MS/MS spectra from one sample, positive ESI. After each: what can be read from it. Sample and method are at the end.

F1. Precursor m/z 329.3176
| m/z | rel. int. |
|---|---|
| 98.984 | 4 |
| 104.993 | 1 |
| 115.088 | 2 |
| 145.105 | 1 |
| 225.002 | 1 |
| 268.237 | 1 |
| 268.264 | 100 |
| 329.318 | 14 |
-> Best ion formula, uncertain: C19H41N2O2+. RT = 52 s.
Peak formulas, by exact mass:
  329.318 = C19H41N2O2+ (precursor)
  268.264 = C17H34NO+ loss of C2H7NO

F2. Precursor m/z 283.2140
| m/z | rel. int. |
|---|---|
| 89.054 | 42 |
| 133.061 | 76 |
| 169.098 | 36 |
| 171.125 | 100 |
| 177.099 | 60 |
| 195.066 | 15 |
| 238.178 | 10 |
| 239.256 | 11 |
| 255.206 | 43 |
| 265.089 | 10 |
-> Fragments with one fitting formula: 171.125 C7H15N4O+, 169.098 C8H13N2O2+. RT = 155 s

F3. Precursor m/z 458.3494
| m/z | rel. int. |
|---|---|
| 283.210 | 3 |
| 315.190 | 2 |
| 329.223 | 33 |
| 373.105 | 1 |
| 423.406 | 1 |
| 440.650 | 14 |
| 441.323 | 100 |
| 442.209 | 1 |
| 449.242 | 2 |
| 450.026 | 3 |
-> Neutral losses: NH3 to 441.323. Ranked ion formulas (unconfirmed): C26H52NOS2+ (score 0.40, explains 60%). RT = 241 s

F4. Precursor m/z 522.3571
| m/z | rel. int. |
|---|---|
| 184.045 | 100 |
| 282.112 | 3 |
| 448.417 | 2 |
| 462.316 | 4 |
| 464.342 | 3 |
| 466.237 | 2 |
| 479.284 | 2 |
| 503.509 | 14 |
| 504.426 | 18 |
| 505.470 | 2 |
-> Best ion formula, uncertain: C26H53NO7P+. RT = 518 s

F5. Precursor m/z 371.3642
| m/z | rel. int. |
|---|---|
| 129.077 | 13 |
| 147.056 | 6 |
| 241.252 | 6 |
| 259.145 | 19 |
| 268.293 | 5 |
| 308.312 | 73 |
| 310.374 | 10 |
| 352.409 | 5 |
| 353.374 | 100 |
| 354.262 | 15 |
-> Best ion formula, uncertain: C22H47N2O2+. This ion alone may not settle the call. Some main peaks are unassigned, so the spectrum may be mixed. RT = 606 s

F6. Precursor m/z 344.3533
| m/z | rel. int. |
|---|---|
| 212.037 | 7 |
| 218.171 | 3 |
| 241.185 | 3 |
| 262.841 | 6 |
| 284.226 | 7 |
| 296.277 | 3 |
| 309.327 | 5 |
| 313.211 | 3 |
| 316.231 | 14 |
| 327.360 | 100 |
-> Best ion formula, uncertain: C21H46NO2+. Some main peaks are unassigned, so the spectrum may be mixed. RT = 734 s

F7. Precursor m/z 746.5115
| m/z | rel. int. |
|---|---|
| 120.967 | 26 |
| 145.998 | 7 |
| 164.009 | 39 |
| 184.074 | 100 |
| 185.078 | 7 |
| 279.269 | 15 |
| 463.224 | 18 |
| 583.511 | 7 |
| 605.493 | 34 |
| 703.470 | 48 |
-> Best ion formula, uncertain: C41H74NNaO7P+. Class: Glycerophospholipids. RT = 1215 s.
Peak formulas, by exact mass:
  703.470 = C39H69NaO7P+ loss of C2H5N
  583.511 = C39H67O3+
  463.224 = C23H37NaO6P+
  279.269 = C19H35O+
  164.009 = C2H8NNaO4P+
  145.998 = C2H6NNaO3P+

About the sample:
Organism: Homo sapiens
MS platform: LTQ Orbitrap Velos
Strain: HEK293T
Time: 48 h
Treatment: viral protein orf7b plasmid
Material: cells
Study: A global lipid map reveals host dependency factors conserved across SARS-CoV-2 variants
